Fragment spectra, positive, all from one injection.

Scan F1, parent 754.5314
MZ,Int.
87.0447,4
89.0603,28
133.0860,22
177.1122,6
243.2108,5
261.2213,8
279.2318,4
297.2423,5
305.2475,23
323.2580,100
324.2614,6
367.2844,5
Ion C38H76NO13+, likely [M+NH4]+ of C38H72O13; structure open. Retention 48.1 min.
Assigned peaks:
m/z 87.0447 C4H7O2+
m/z 89.0603 C4H9O2+
m/z 133.0860 C6H13O3+
m/z 177.1122 C8H17O4+
m/z 243.2108 C18H27+
m/z 261.2213 C18H29O+
m/z 297.2423 C18H33O3+
m/z 305.2475 C20H33O2+
m/z 323.2580 C20H35O3+
m/z 367.2844 C22H39O4+

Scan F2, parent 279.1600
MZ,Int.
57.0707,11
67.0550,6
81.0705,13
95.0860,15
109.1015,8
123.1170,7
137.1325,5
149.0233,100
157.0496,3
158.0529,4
Ion C16H23O4+, likely [M+H]+ of C16H22O4; structure open. Retention 48.1 min.
Chance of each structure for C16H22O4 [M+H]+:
0.30 Dibutyl phthalate, CCCCOC(=O)c1ccccc1C(=O)OCCCC
0.06 Diisobutyl phthalate, CC(C)COC(=O)c1ccccc1C(=O)OCC(C)C
0.64 other
Assigned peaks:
m/z 57.0707 C4H9+
m/z 67.0550 C5H7+
m/z 81.0705 C6H9+ (loss of C10H14O4)
m/z 95.0860 C7H11+ (loss of C9H12O4)
m/z 109.1015 C8H13+ (loss of C8H10O4)
m/z 123.1170 C9H15+ (loss of C7H8O4)
m/z 137.1325 C10H17+ (loss of C6H6O4)
m/z 149.0233 C8H5O3+ (loss of C8H18O)

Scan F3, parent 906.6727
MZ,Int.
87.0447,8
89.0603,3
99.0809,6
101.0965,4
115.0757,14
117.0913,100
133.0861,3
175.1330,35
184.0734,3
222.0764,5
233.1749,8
[M+NH4]+ of C45H92O16, probably CC(O)COC(C)COC(C)COC(C)COC(C)COC(C)COC(C)COC(C)COC(C)COC(C)COC(C)COC(C)COC(C)COC(C)COC(C)CO. Class: Organooxygen compounds. Retention 48.1 min.
Chance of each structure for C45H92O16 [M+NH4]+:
0.77 CC(O)COC(C)COC(C)COC(C)COC(C)COC(C)COC(C)COC(C)COC(C)COC(C)COC(C)COC(C)COC(C)COC(C)COC(C)CO
0.23 other
Assigned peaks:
m/z 87.0447 C4H7O2+
m/z 99.0809 C6H11O+
m/z 115.0757 C6H11O2+
m/z 117.0913 C6H13O2+
m/z 175.1330 C9H19O3+
m/z 222.0764 C11H12NO4+
m/z 233.1749 C12H25O4+

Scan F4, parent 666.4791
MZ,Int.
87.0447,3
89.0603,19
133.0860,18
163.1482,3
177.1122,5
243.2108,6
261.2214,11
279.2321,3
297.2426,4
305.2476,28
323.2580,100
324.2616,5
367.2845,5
Tentative composition C34H68NO11+. Retention 48.1 min.
Chance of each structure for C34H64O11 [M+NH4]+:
0.07 O=CCCCCCCCC=CCCCCCCCC(=O)OCCOCCOCCOCCOCCOCCOCCOCCO (in silico)
0.04 CCCCCC1OC1CC=CCCCCCCCC(=O)OCCOCCOCCOCCOCCOCCOCCOCCO (in silico)
0.89 other
Assigned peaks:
m/z 89.0603 C4H9O2+
m/z 133.0860 C6H13O3+
m/z 177.1122 C8H17O4+
m/z 243.2108 C18H27+
m/z 261.2214 C18H29O+
m/z 305.2476 C20H33O2+
m/z 323.2580 C20H35O3+

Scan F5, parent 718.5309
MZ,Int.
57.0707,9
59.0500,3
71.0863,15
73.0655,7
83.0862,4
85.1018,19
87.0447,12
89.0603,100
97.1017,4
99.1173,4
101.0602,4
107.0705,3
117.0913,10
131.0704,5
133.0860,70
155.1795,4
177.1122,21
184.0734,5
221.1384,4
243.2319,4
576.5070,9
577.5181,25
Tentative composition C35H76NO13+. A better scan would help confirm this. Retention 48.1 min.
Assigned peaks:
m/z 57.0707 C4H9+
m/z 71.0863 C5H11+
m/z 73.0655 C4H9O+
m/z 83.0862 C6H11+
m/z 85.1018 C6H13+
m/z 87.0447 C4H7O2+
m/z 89.0603 C4H9O2+
m/z 97.1017 C7H13+
m/z 99.1173 C7H15+
m/z 101.0602 C5H9O2+
m/z 117.0913 C6H13O2+
m/z 131.0704 C6H11O3+
m/z 133.0860 C6H13O3+
m/z 177.1122 C8H17O4+
m/z 243.2319 C15H31O2+

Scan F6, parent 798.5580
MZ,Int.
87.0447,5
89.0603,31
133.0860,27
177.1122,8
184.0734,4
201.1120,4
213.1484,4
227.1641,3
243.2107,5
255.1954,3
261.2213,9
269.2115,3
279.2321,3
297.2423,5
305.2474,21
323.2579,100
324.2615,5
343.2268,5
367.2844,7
Ion C40H80NO14+, likely [M+NH4]+ of C40H76O14; structure open. Retention 48.1 min.
Assigned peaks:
m/z 87.0447 C4H7O2+
m/z 89.0603 C4H9O2+
m/z 133.0860 C6H13O3+
m/z 177.1122 C8H17O4+
m/z 201.1120 C10H17O4+
m/z 243.2107 C18H27+
m/z 261.2213 C18H29O+
m/z 297.2423 C18H33O3+
m/z 305.2474 C20H33O2+
m/z 323.2579 C20H35O3+
m/z 343.2268 C22H31O3+
m/z 367.2844 C22H39O4+

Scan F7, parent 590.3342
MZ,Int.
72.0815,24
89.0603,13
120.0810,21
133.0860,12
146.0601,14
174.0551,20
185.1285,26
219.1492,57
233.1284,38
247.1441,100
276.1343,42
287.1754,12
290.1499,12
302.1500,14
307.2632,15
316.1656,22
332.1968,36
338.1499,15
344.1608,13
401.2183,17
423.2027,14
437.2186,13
Ion C33H44N5O5+, likely [M+H]+ of C33H43N5O5; structure open. Retention 48.2 min.
Assigned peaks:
m/z 72.0815 C4H10N+
m/z 120.0810 C8H10N+
m/z 146.0601 C9H8NO+
m/z 174.0551 C10H8NO2+
m/z 185.1285 C9H17N2O2+
m/z 219.1492 C13H19N2O+
m/z 233.1284 C13H17N2O2+
m/z 247.1441 C14H19N2O2+
m/z 276.1343 C14H18N3O3+
m/z 287.1754 C17H23N2O2+
m/z 290.1499 C15H20N3O3+
m/z 302.1500 C16H20N3O3+
m/z 307.2632 C20H35O2+
m/z 316.1656 C17H22N3O3+
m/z 332.1968 C18H26N3O3+
m/z 338.1499 C19H20N3O3+
m/z 344.1608 C18H22N3O4+
m/z 401.2183 C21H29N4O4+ (loss of C12H15NO)
m/z 423.2027 C23H27N4O4+ (loss of C10H17NO)
m/z 437.2186 C24H29N4O4+ (loss of C9H15NO)

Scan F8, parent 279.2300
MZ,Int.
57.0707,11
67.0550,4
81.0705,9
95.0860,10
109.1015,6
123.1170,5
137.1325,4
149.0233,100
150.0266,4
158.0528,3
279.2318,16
Tentative composition C18H31O2+. Some main peaks are unassigned, so the spectrum may be mixed. Retention 48.2 min.

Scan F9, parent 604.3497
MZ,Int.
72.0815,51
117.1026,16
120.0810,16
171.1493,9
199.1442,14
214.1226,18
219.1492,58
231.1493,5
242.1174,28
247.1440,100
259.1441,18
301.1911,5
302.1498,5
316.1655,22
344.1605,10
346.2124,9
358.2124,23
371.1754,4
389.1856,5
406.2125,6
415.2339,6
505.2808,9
Tentatively Nidulanin A, C=CC(C)(C)Nc1ccccc1C(=O)CC1NC(=O)C(C(C)C)NC(=O)C(C(C)C)NC(=O)C(Cc2ccccc2)NC1=O or a related isomer (C34H45N5O5, [M+H]+). Class: Carboxylic acids and derivatives. Retention 48.3 min.
Chance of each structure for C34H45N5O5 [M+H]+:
0.57 Nidulanin A, C=CC(C)(C)Nc1ccccc1C(=O)CC1NC(=O)C(C(C)C)NC(=O)C(C(C)C)NC(=O)C(Cc2ccccc2)NC1=O
0.05 C=CC(C)(C)Nc1ccccc1C(=O)CC1NC(=O)C(Cc2ccccc2)NC(=O)C(C(C)C)NC(=O)C(C(C)C)NC1=O
0.38 other
Assigned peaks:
m/z 72.0815 C4H10N+
m/z 117.1026 C5H13N2O+
m/z 120.0810 C8H10N+
m/z 171.1493 C9H19N2O+
m/z 199.1442 C10H19N2O2+
m/z 214.1226 C14H16NO+
m/z 219.1492 C13H19N2O+
m/z 231.1493 C14H19N2O+
m/z 242.1174 C15H16NO2+
m/z 247.1440 C14H19N2O2+
m/z 259.1441 C15H19N2O2+
m/z 301.1911 C18H25N2O2+
m/z 302.1498 C16H20N3O3+
m/z 316.1655 C17H22N3O3+
m/z 344.1605 C18H22N3O4+
m/z 346.2124 C19H28N3O3+
m/z 358.2124 C20H28N3O3+
m/z 371.1754 C24H23N2O2+
m/z 406.2125 C24H28N3O3+ (loss of C10H18N2O2)
m/z 415.2339 C22H31N4O4+ (loss of C12H15NO)
m/z 505.2808 C29H37N4O4+ (loss of C5H9NO)

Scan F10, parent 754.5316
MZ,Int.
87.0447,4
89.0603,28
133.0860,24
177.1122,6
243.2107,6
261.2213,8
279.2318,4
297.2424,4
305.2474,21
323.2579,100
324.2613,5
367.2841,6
Ion C38H76NO13+, likely [M+NH4]+ of C38H72O13; structure open. Retention 48.3 min.
Assigned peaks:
m/z 87.0447 C4H7O2+
m/z 89.0603 C4H9O2+
m/z 133.0860 C6H13O3+
m/z 177.1122 C8H17O4+
m/z 243.2107 C18H27+
m/z 261.2213 C18H29O+
m/z 297.2424 C18H33O3+
m/z 305.2474 C20H33O2+
m/z 323.2579 C20H35O3+
m/z 367.2841 C22H39O4+

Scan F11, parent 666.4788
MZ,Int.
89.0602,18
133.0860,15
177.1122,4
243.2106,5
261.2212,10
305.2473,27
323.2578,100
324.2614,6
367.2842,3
Tentative composition C34H68NO11+. Retention 48.3 min.
Chance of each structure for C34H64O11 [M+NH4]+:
0.07 O=CCCCCCCCC=CCCCCCCCC(=O)OCCOCCOCCOCCOCCOCCOCCOCCO (in silico)
0.04 CCCCCC1OC1CC=CCCCCCCCC(=O)OCCOCCOCCOCCOCCOCCOCCOCCO (in silico)
0.89 other
Assigned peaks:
m/z 89.0602 C4H9O2+
m/z 133.0860 C6H13O3+
m/z 177.1122 C8H17O4+
m/z 243.2106 C18H27+
m/z 261.2212 C18H29O+
m/z 305.2473 C20H33O2+
m/z 323.2578 C20H35O3+

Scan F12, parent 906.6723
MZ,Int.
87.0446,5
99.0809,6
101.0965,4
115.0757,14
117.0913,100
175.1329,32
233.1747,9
[M+NH4]+ of C45H92O16, probably CC(O)COC(C)COC(C)COC(C)COC(C)COC(C)COC(C)COC(C)COC(C)COC(C)COC(C)COC(C)COC(C)COC(C)COC(C)CO. Class: Organooxygen compounds. Retention 48.4 min.
Chance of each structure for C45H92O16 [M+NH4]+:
0.77 CC(O)COC(C)COC(C)COC(C)COC(C)COC(C)COC(C)COC(C)COC(C)COC(C)COC(C)COC(C)COC(C)COC(C)COC(C)CO
0.23 other
Assigned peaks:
m/z 87.0446 C4H7O2+
m/z 99.0809 C6H11O+
m/z 115.0757 C6H11O2+
m/z 117.0913 C6H13O2+
m/z 175.1329 C9H19O3+
m/z 233.1747 C12H25O4+

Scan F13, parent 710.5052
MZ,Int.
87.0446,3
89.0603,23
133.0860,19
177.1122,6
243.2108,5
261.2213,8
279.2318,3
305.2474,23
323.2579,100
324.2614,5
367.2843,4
Ion C36H72NO12+, likely [M+NH4]+ of C36H68O12; structure open. Retention 48.5 min.
Assigned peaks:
m/z 89.0603 C4H9O2+
m/z 133.0860 C6H13O3+
m/z 177.1122 C8H17O4+
m/z 243.2108 C18H27+
m/z 261.2213 C18H29O+
m/z 305.2474 C20H33O2+
m/z 323.2579 C20H35O3+
m/z 367.2843 C22H39O4+

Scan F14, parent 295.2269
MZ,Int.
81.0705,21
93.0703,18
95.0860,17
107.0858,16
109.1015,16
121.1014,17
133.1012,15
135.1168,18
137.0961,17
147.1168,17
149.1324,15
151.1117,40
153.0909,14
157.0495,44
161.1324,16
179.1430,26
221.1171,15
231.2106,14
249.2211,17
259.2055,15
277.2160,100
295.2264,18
Ion C18H31O3+, likely [M+H]+ of C18H30O3; structure open. Retention 48.5 min.
Assigned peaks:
m/z 81.0705 C6H9+
m/z 93.0703 C7H9+
m/z 95.0860 C7H11+
m/z 107.0858 C8H11+ (loss of C10H20O3)
m/z 109.1015 C8H13+ (loss of C10H18O3)
m/z 121.1014 C9H13+ (loss of C9H18O3)
m/z 133.1012 C10H13+ (loss of C8H18O3)
m/z 135.1168 C10H15+ (loss of C8H16O3)
m/z 137.0961 C9H13O+ (loss of C9H18O2)
m/z 147.1168 C11H15+ (loss of C7H16O3)
m/z 149.1324 C11H17+ (loss of C7H14O3)
m/z 151.1117 C10H15O+ (loss of C8H16O2)
m/z 153.0909 C9H13O2+ (loss of C9H18O)
m/z 161.1324 C12H17+ (loss of C6H14O3)
m/z 179.1430 C12H19O+ (loss of C6H12O2)
m/z 231.2106 C17H27+ (loss of CH2O2 + H2O)
m/z 249.2211 C17H29O+ (loss of CH2O2)
m/z 259.2055 C18H27O+ (loss of 2 H2O)
m/z 277.2160 C18H29O2+ (loss of H2O)
m/z 295.2264 C18H31O3+ (precursor)

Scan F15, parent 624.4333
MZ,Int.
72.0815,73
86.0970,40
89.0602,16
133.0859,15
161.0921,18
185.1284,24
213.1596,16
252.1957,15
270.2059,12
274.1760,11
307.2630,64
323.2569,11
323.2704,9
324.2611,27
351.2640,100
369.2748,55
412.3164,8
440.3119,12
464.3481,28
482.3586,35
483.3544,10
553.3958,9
Tentatively emericellamide F, CCCCCCCCC(C)C1CC(=O)NCC(=O)NC(C(C)C)C(=O)NC(CC(C)C)C(=O)NC(C)C(=O)NC(C)C(=O)O1 or a related isomer (C32H57N5O7, [M+H]+). Class: Peptidomimetics. Retention 48.5 min.
Chance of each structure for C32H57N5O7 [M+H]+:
0.24 emericellamide F, CCCCCCCCC(C)C1CC(=O)NCC(=O)NC(C(C)C)C(=O)NC(CC(C)C)C(=O)NC(C)C(=O)NC(C)C(=O)O1
0.11 emericellamide E, CCCCCCCCCC1OC(=O)C(C)NC(=O)C(C)NC(=O)C(CC(C)C)NC(=O)C(C(C)C)NC(=O)CNC(=O)C1C
0.65 other
Assigned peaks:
m/z 72.0815 C4H10N+
m/z 86.0970 C5H12N+
m/z 161.0921 C6H13N2O3+
m/z 185.1284 C9H17N2O2+
m/z 213.1596 C11H21N2O2+
m/z 252.1957 C15H26NO2+
m/z 274.1760 C12H24N3O4+
m/z 307.2630 C20H35O2+
m/z 323.2569 C18H33N3O2+•
m/z 323.2704 C19H35N2O2+
m/z 324.2611 C13H34N5O4+
m/z 369.2748 C20H37N2O4+
m/z 412.3164 C22H42N3O4+
m/z 440.3119 C23H42N3O5+ (loss of C9H16N2O2)
m/z 464.3481 C26H46N3O4+ (loss of C6H12N2O3)
m/z 483.3544 C25H47N4O5+ (loss of C7H11NO2)
m/z 553.3958 C29H53N4O6+ (loss of C3H5NO)

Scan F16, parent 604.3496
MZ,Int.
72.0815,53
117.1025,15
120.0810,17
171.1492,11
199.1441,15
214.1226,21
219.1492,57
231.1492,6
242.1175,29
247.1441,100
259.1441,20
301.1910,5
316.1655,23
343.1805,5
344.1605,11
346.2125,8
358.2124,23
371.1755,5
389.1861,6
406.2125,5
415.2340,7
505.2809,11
Tentatively Nidulanin A, C=CC(C)(C)Nc1ccccc1C(=O)CC1NC(=O)C(C(C)C)NC(=O)C(C(C)C)NC(=O)C(Cc2ccccc2)NC1=O or a related isomer (C34H45N5O5, [M+H]+). Class: Carboxylic acids and derivatives. Retention 48.5 min.
Chance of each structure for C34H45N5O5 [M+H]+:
0.57 Nidulanin A, C=CC(C)(C)Nc1ccccc1C(=O)CC1NC(=O)C(C(C)C)NC(=O)C(C(C)C)NC(=O)C(Cc2ccccc2)NC1=O
0.05 C=CC(C)(C)Nc1ccccc1C(=O)CC1NC(=O)C(Cc2ccccc2)NC(=O)C(C(C)C)NC(=O)C(C(C)C)NC1=O
0.38 other
Assigned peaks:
m/z 72.0815 C4H10N+
m/z 117.1025 C5H13N2O+
m/z 120.0810 C8H10N+
m/z 171.1492 C9H19N2O+
m/z 199.1441 C10H19N2O2+
m/z 214.1226 C14H16NO+
m/z 219.1492 C13H19N2O+
m/z 231.1492 C14H19N2O+
m/z 242.1175 C15H16NO2+
m/z 247.1441 C14H19N2O2+
m/z 259.1441 C15H19N2O2+
m/z 301.1910 C18H25N2O2+
m/z 316.1655 C17H22N3O3+
m/z 343.1805 C23H23N2O+
m/z 344.1605 C18H22N3O4+
m/z 346.2125 C19H28N3O3+
m/z 358.2124 C20H28N3O3+
m/z 371.1755 C24H23N2O2+
m/z 389.1861 C24H25N2O3+
m/z 406.2125 C24H28N3O3+ (loss of C10H18N2O2)
m/z 415.2340 C22H31N4O4+ (loss of C12H15NO)
m/z 505.2809 C29H37N4O4+ (loss of C5H9NO)

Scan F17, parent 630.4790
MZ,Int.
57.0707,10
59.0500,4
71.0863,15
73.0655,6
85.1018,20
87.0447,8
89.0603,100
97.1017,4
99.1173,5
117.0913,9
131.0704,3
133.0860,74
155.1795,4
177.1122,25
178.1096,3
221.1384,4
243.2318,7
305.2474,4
Tentatively CCCCCCCCCCCOCCOCCOCCOCCOCCOCCOCCOCCOCCOCCO or a related isomer (C31H64O11, [M+NH4]+). Class: Organooxygen compounds. Retention 48.5 min.
Chance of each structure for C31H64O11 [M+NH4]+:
0.60 CCCCCCCCCCCOCCOCCOCCOCCOCCOCCOCCOCCOCCOCCO
0.40 other
Assigned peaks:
m/z 57.0707 C4H9+
m/z 71.0863 C5H11+
m/z 73.0655 C4H9O+
m/z 85.1018 C6H13+
m/z 87.0447 C4H7O2+
m/z 89.0603 C4H9O2+
m/z 99.1173 C7H15+
m/z 117.0913 C6H13O2+
m/z 133.0860 C6H13O3+
m/z 177.1122 C8H17O4+
m/z 243.2318 C15H31O2+

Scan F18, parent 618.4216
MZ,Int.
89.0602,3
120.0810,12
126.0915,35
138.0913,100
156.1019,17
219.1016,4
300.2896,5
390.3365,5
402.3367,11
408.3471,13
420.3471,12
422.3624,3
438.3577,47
Likely the lipid HexCer 26:2;O4 (C32H59NO10, [M+H]+). Retention 48.5 min.
Assigned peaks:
m/z 120.0810 C8H10N+
m/z 126.0915 C7H12NO+
m/z 138.0913 C8H12NO+
m/z 156.1019 C8H14NO2+
m/z 219.1016 C13H15O3+
m/z 300.2896 C18H38NO2+
m/z 390.3365 C25H44NO2+
m/z 408.3471 C25H46NO3+
m/z 420.3471 C26H46NO3+ (loss of C6H14O7)
m/z 438.3577 C26H48NO4+ (loss of C6H12O6)

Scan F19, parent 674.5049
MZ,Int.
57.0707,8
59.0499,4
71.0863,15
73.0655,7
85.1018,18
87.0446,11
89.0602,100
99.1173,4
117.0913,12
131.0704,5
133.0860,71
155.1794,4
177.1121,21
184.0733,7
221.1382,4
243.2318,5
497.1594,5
Tentatively CCCCCCCCCCCOCCOCCOCCOCCOCCOCCOCCOCCOCCOCCOCCO or a related isomer (C33H68O12, [M+NH4]+). Retention 48.6 min.
Chance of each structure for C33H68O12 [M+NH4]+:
0.60 CCCCCCCCCCCOCCOCCOCCOCCOCCOCCOCCOCCOCCOCCOCCO
0.40 other
Assigned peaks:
m/z 57.0707 C4H9+
m/z 59.0499 C3H7O+
m/z 71.0863 C5H11+
m/z 73.0655 C4H9O+
m/z 85.1018 C6H13+
m/z 87.0446 C4H7O2+
m/z 89.0602 C4H9O2+
m/z 99.1173 C7H15+
m/z 117.0913 C6H13O2+
m/z 131.0704 C6H11O3+
m/z 133.0860 C6H13O3+
m/z 155.1794 C11H23+
m/z 177.1121 C8H17O4+
m/z 243.2318 C15H31O2+

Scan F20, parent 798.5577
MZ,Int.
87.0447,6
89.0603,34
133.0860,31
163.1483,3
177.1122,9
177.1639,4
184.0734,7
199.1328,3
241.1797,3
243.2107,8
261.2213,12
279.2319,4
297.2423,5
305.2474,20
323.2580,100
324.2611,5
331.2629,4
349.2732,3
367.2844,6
Ion C40H80NO14+, likely [M+NH4]+ of C40H76O14; structure open. Retention 48.7 min.
Assigned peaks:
m/z 87.0447 C4H7O2+
m/z 89.0603 C4H9O2+
m/z 133.0860 C6H13O3+
m/z 177.1122 C8H17O4+
m/z 243.2107 C18H27+
m/z 261.2213 C18H29O+
m/z 279.2319 C18H31O2+
m/z 297.2423 C18H33O3+
m/z 305.2474 C20H33O2+
m/z 323.2580 C20H35O3+
m/z 367.2844 C22H39O4+

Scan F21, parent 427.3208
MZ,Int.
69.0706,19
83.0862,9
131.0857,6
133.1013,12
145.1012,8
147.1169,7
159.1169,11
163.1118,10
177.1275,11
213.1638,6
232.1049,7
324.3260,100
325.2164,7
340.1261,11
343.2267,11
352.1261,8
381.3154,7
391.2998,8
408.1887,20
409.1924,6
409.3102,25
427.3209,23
Ion C28H43O3+, likely [M+H]+ of C28H42O3; structure open. Some main peaks are unassigned, so the spectrum may be mixed. Retention 48.7 min.

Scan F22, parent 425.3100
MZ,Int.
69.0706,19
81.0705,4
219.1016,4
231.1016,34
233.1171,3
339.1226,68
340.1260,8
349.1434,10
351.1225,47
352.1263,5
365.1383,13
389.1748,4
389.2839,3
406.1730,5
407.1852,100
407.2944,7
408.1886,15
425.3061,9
Tentative composition C21H45O8+. The call may need more than this one scan. Some main peaks are unassigned, so the spectrum may be mixed. Retention 48.7 min.

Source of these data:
Source: Aspergillus nidulans
Mass spectrometer: Q Exactive
Preparation in this study: Organic solvent extracts of fungal cultures analysed by LC-MS/MS on a Q Exactive.
Genotype: wild type
Extract: organic solvent extract
Strain: FGSC A4
Data set: Effect of HDAC inhibition on metabolome of Aspergillus nidulans and discovery of many aspercryptins
Tags: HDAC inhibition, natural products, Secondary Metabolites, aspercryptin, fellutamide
